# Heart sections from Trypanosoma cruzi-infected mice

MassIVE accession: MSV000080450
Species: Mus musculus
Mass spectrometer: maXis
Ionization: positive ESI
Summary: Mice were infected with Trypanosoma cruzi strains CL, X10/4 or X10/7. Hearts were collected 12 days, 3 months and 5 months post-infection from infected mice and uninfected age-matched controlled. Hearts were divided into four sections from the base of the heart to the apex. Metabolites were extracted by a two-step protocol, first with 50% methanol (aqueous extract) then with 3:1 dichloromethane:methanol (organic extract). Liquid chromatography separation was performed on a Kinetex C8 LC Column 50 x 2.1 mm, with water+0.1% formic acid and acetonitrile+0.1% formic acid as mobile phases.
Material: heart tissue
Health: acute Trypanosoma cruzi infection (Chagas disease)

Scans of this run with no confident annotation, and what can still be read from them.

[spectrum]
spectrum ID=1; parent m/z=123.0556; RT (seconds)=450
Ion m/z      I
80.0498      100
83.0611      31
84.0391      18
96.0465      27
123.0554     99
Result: Likely Nicotinamide, NC(=O)c1cccnc1 (C6H6N2O, [M+H]+). Estimated probability 0.88.
Chance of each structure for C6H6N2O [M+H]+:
- Nicotinamide, NC(=O)c1cccnc1 88%
- Isonicotinamide, NC(=O)c1ccncc1 6%
- other 6%
Annotated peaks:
- 123.0554 = C6H7N2O+ precursor
- 96.0465 = C5H6NO+
- 80.0498 = C5H6N+

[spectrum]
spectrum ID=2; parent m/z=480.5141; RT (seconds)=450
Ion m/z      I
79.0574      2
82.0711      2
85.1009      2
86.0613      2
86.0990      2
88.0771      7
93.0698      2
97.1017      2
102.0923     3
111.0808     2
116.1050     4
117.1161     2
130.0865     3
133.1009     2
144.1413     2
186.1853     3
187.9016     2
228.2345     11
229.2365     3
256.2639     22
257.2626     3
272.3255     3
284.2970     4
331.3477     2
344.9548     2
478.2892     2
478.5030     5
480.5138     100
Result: Ion C32H66NO+, likely [M+H]+ of C32H65NO; structure open. Estimated probability 0.75.
Chance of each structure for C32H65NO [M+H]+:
- N-hexadecylhexadecanamide, CCCCCCCCCCCCCCCCNC(=O)CCCCCCCCCCCCCCC 38%
- N-octadecyltetradecanamide, CCCCCCCCCCCCCCCCCCNC(=O)CCCCCCCCCCCCC 18%
- other 44%
Annotated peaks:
- 480.5138 = C32H66NO+ precursor
- 284.2970 = C18H38NO+
- 256.2639 = C16H34NO+
- 228.2345 = C14H30NO+
- 186.1853 = C11H24NO+
- 111.0808 = C7H11O+
- 102.0923 = C5H12NO+
- 97.1017 = C7H13+
- 93.0698 = C7H9+
- 88.0771 = C4H10NO+
- 86.0613 = C4H8NO+
- 85.1009 = C6H13+

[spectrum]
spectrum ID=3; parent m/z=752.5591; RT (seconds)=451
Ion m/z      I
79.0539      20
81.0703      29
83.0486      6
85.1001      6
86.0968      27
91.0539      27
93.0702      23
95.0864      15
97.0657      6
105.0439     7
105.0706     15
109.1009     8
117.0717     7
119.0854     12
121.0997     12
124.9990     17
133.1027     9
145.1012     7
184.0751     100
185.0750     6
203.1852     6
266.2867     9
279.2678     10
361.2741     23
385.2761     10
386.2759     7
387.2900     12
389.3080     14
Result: Composition C43H79NO7P+; not identified further. Class: Glycerophospholipids. This scan alone may not settle the call. Estimated probability 0.92.
Annotated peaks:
- 389.3080 = C25H41O3+
- 387.2900 = C25H39O3+
- 361.2741 = C23H37O3+
- 279.2678 = C19H35O+
- 266.2867 = C18H36N+
- 145.1012 = C11H13+
- 133.1027 = C10H13+
- 121.0997 = C9H13+
- 119.0854 = C9H11+
- 117.0717 = C9H9+
- 109.1009 = C8H13+
- 105.0706 = C8H9+
- 97.0657 = C6H9O+
- 95.0864 = C7H11+
- 93.0702 = C7H9+
- 91.0539 = C7H7+
- 86.0968 = C5H12N+
- 85.1001 = C6H13+
- 83.0486 = C5H7O+
- 81.0703 = C6H9+
- 79.0539 = C6H7+

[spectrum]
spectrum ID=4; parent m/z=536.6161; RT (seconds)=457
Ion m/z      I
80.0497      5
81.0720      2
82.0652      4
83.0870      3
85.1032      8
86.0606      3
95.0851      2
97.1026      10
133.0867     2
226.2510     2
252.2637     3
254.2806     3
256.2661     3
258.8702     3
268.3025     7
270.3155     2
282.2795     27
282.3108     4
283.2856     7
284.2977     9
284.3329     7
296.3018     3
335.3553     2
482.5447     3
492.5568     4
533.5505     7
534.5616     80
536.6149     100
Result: Low-mass fragments fit 97.1026 C7H13+, 85.1032 C6H13+.

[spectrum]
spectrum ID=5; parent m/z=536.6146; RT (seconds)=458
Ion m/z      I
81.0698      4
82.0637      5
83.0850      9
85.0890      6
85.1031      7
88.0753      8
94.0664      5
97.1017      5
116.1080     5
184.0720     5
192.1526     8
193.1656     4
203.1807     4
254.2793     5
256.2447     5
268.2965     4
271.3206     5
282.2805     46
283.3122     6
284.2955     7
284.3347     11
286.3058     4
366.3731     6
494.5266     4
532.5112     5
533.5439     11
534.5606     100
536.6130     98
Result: Low-mass fragments fit 88.0753 C4H10NO+, 85.1031 C6H13+, 83.0850 C6H11+.

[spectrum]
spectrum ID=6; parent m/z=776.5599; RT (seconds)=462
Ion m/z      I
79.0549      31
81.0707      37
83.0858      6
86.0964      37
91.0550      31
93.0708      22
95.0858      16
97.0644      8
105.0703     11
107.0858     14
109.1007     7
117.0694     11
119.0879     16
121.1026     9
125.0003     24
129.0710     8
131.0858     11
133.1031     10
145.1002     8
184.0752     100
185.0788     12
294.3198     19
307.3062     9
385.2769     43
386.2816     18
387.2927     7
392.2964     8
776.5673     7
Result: Best ion formula, uncertain: C45H79NO7P+. Estimated probability 0.85.
Annotated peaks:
- 776.5673 = C45H79NO7P+ precursor
- 387.2927 = C25H39O3+
- 294.3198 = C20H40N+
- 145.1002 = C11H13+
- 133.1031 = C10H13+
- 131.0858 = C10H11+
- 129.0710 = C10H9+
- 121.1026 = C9H13+
- 117.0694 = C9H9+
- 109.1007 = C8H13+
- 107.0858 = C8H11+
- 105.0703 = C8H9+
- 97.0644 = C6H9O+
- 95.0858 = C7H11+
- 93.0708 = C7H9+
- 91.0550 = C7H7+
- 86.0964 = C5H12N+
- 83.0858 = C6H11+
- 81.0707 = C6H9+
- 79.0549 = C6H7+

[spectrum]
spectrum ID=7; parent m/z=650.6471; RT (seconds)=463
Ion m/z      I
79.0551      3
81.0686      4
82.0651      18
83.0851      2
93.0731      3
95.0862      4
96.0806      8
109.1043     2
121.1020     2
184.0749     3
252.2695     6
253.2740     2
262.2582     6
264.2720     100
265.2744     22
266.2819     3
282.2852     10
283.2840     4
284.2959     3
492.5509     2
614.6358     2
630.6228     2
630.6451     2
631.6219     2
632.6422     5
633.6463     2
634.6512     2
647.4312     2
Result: Tentatively the lipid Cer 42:1;O2 (C42H83NO3, [M+H]+). Estimated probability 0.58.
Annotated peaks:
- 632.6422 = C42H82NO2+
- 264.2720 = C18H34N+
- 252.2695 = C17H34N+
- 96.0806 = C6H10N+
- 95.0862 = C7H11+
- 82.0651 = C5H8N+

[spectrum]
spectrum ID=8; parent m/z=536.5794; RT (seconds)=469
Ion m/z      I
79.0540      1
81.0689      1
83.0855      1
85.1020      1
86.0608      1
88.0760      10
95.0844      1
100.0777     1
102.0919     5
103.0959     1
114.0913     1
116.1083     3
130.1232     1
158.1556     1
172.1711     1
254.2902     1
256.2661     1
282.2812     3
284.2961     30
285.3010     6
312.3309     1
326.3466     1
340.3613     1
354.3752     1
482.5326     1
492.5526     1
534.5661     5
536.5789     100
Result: Tentatively N-octadecyloctadecanamide, CCCCCCCCCCCCCCCCCCNC(=O)CCCCCCCCCCCCCCCCC or a related isomer (C36H73NO, [M+H]+). Estimated probability 0.51.
Chance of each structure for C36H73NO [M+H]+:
- N-octadecyloctadecanamide, CCCCCCCCCCCCCCCCCCNC(=O)CCCCCCCCCCCCCCCCC 51%
- CCCCCCCCCCCCCCCCCCNC(=O)CCCCCCCCCCCCCCC(C)C (in silico) 3%
- other 46%
Annotated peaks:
- 536.5789 = C36H74NO+ precursor
- 284.2961 = C18H38NO+
- 282.2812 = C18H36NO+
- 116.1083 = C6H14NO+
- 102.0919 = C5H12NO+
- 100.0777 = C5H10NO+
- 88.0760 = C4H10NO+
- 85.1020 = C6H13+
- 83.0855 = C6H11+

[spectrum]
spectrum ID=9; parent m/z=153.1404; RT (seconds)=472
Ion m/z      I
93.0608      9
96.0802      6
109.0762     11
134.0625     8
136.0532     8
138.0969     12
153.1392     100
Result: Best ion formula, uncertain: C9H17N2+. This scan alone may not settle the call.

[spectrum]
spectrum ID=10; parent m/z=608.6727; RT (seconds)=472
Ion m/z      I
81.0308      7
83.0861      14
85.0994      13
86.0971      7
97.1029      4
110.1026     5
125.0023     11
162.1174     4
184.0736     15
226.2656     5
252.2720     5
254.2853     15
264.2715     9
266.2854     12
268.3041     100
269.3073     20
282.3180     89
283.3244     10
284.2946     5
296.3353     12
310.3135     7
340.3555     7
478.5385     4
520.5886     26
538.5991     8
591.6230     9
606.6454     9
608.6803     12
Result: Best ion formula, uncertain: C41H86NO+. This scan alone may not settle the call. Estimated probability 0.89.
Annotated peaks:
- 538.5991 = C36H76NO+
- 520.5886 = C36H74N+
- 478.5385 = C33H68N+
- 340.3555 = C22H46NO+
- 296.3353 = C20H42N+
- 284.2946 = C18H38NO+
- 282.3180 = C19H40N+
- 266.2854 = C18H36N+
- 254.2853 = C17H36N+
- 252.2720 = C17H34N+
- 97.1029 = C7H13+
- 86.0971 = C5H12N+
- 83.0861 = C6H11+

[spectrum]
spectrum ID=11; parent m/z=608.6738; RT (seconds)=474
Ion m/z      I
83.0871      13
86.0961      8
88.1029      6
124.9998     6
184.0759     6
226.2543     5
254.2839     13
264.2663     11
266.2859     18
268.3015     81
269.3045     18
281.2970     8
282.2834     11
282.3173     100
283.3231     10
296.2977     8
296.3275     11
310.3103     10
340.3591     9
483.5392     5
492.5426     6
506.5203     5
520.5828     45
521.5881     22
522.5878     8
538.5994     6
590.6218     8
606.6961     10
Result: Best ion formula, uncertain: C41H86NO+. This scan alone may not settle the call. Estimated probability 0.84.
Annotated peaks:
- 538.5994 = C36H76NO+
- 520.5828 = C36H74N+
- 340.3591 = C22H46NO+
- 282.3173 = C19H40N+
- 268.3015 = C18H38N+
- 266.2859 = C18H36N+
- 254.2839 = C17H36N+
- 226.2543 = C15H32N+
- 86.0961 = C5H12N+
- 83.0871 = C6H11+

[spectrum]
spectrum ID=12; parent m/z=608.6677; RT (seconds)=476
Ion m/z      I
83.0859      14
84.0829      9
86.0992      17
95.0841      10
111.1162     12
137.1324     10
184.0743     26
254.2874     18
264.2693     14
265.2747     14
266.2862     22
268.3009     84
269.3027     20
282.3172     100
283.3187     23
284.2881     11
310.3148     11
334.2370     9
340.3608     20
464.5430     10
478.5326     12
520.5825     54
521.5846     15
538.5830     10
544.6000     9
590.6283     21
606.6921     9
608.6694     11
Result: Composition C41H86NO+; not identified further. This scan alone may not settle the call. Estimated probability 0.91.
Annotated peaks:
- 608.6694 = C41H86NO+ precursor
- 520.5825 = C36H74N+
- 478.5326 = C33H68N+
- 340.3608 = C22H46NO+
- 282.3172 = C19H40N+
- 268.3009 = C18H38N+
- 266.2862 = C18H36N+
- 254.2874 = C17H36N+
- 137.1324 = C10H17+
- 111.1162 = C8H15+
- 95.0841 = C7H11+
- 83.0859 = C6H11+

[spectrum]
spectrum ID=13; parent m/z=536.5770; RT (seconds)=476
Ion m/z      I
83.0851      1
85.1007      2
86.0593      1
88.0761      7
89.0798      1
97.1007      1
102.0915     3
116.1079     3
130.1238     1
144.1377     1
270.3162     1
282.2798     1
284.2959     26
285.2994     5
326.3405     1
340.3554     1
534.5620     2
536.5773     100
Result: Tentatively N-octadecyloctadecanamide, CCCCCCCCCCCCCCCCCCNC(=O)CCCCCCCCCCCCCCCCC or a related isomer (C36H73NO, [M+H]+). Estimated probability 0.52.
Chance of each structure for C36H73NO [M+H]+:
- N-octadecyloctadecanamide, CCCCCCCCCCCCCCCCCCNC(=O)CCCCCCCCCCCCCCCCC 52%
- CCCCCCCCCCCCCCCCCCNC(=O)CCCCCCCCCCCCCCC(C)C (in silico) 3%
- other 45%
Annotated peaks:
- 536.5773 = C36H74NO+ precursor
- 284.2959 = C18H38NO+
- 116.1079 = C6H14NO+
- 102.0915 = C5H12NO+
- 88.0761 = C4H10NO+
- 85.1007 = C6H13+
- 83.0851 = C6H11+

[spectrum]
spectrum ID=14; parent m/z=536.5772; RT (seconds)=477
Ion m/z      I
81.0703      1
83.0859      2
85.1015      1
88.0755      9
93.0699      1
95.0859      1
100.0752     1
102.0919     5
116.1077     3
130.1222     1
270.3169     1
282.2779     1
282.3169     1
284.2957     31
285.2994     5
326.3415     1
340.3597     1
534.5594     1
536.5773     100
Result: Tentatively N-octadecyloctadecanamide, CCCCCCCCCCCCCCCCCCNC(=O)CCCCCCCCCCCCCCCCC or a related isomer (C36H73NO, [M+H]+). Estimated probability 0.52.
Chance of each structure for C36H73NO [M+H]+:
- N-octadecyloctadecanamide, CCCCCCCCCCCCCCCCCCNC(=O)CCCCCCCCCCCCCCCCC 52%
- CCCCCCCCCCCCCCCCCCNC(=O)CCCCCCCCCCCCCCC(C)C (in silico) 3%
- other 45%
Annotated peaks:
- 536.5773 = C36H74NO+ precursor
- 284.2957 = C18H38NO+
- 270.3169 = C18H40N+
- 116.1077 = C6H14NO+
- 102.0919 = C5H12NO+
- 100.0752 = C5H10NO+
- 88.0755 = C4H10NO+
- 85.1015 = C6H13+
- 83.0859 = C6H11+

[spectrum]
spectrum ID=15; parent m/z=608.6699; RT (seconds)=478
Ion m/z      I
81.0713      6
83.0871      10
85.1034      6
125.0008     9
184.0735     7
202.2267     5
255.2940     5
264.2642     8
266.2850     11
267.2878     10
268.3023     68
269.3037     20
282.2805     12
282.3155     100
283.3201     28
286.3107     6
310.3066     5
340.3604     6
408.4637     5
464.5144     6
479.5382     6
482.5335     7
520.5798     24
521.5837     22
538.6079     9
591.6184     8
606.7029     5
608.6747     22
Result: Composition C41H86NO+; not identified further. This scan alone may not settle the call. Estimated probability 0.95.
Annotated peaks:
- 608.6747 = C41H86NO+ precursor
- 520.5798 = C36H74N+
- 482.5335 = C32H68NO+
- 340.3604 = C22H46NO+
- 286.3107 = C18H40NO+
- 282.3155 = C19H40N+
- 268.3023 = C18H38N+
- 266.2850 = C18H36N+
- 83.0871 = C6H11+
- 81.0713 = C6H9+

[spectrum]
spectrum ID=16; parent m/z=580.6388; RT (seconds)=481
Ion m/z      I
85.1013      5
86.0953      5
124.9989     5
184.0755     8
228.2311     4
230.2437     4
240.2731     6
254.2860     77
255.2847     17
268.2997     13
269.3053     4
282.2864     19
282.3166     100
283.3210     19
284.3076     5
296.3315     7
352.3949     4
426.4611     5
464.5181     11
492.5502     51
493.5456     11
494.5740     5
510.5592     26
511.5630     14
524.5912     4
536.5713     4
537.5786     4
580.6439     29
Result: Best ion formula, uncertain: C39H82NO+. Estimated probability 0.68.
Annotated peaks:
- 580.6439 = C39H82NO+ precursor
- 510.5592 = C34H72NO+
- 492.5502 = C34H70N+
- 464.5181 = C32H66N+
- 352.3949 = C24H50N+
- 296.3315 = C20H42N+
- 282.3166 = C19H40N+
- 268.2997 = C18H38N+
- 254.2860 = C17H36N+
- 228.2311 = C14H30NO+
- 86.0953 = C5H12N+
- 85.1013 = C6H13+

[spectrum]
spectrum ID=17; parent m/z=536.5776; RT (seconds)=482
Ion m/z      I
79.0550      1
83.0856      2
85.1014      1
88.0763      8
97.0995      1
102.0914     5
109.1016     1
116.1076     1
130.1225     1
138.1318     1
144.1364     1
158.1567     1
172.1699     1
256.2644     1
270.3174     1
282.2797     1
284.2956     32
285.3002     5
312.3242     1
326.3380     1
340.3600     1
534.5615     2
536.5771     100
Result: Tentatively N-octadecyloctadecanamide, CCCCCCCCCCCCCCCCCCNC(=O)CCCCCCCCCCCCCCCCC or a related isomer (C36H73NO, [M+H]+). Estimated probability 0.52.
Chance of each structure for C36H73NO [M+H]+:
- N-octadecyloctadecanamide, CCCCCCCCCCCCCCCCCCNC(=O)CCCCCCCCCCCCCCCCC 52%
- CCCCCCCCCCCCCCCCCCNC(=O)CCCCCCCCCCCCCCC(C)C (in silico) 3%
- other 45%
Annotated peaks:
- 536.5771 = C36H74NO+ precursor
- 340.3600 = C22H46NO+
- 284.2956 = C18H38NO+
- 102.0914 = C5H12NO+
- 88.0763 = C4H10NO+
- 85.1014 = C6H13+
- 83.0856 = C6H11+

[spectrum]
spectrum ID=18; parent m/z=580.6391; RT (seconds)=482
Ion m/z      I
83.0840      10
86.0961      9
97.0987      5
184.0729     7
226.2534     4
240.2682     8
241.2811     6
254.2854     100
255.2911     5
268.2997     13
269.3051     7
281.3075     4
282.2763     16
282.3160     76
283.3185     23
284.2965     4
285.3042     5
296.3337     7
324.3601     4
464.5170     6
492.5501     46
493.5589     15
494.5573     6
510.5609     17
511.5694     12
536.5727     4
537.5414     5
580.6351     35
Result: Best ion formula, uncertain: C39H82NO+. Estimated probability 0.63.
Annotated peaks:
- 580.6351 = C39H82NO+ precursor
- 510.5609 = C34H72NO+
- 492.5501 = C34H70N+
- 464.5170 = C32H66N+
- 324.3601 = C22H46N+
- 296.3337 = C20H42N+
- 282.3160 = C19H40N+
- 268.2997 = C18H38N+
- 254.2854 = C17H36N+
- 240.2682 = C16H34N+
- 86.0961 = C5H12N+
- 83.0840 = C6H11+

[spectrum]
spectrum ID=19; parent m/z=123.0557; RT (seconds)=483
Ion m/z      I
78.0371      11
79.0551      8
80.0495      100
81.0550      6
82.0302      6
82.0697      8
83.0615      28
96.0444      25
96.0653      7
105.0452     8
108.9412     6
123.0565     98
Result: Likely Nicotinamide, NC(=O)c1cccnc1 (C6H6N2O, [M+H]+). Estimated probability 0.87.
Chance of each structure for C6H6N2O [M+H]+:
- Nicotinamide, NC(=O)c1cccnc1 87%
- Isonicotinamide, NC(=O)c1ccncc1 6%
- other 7%
Annotated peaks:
- 123.0565 = C6H7N2O+ precursor
- 105.0452 = C6H5N2+
- 96.0444 = C5H6NO+
- 82.0302 = C4H4NO+
- 80.0495 = C5H6N+
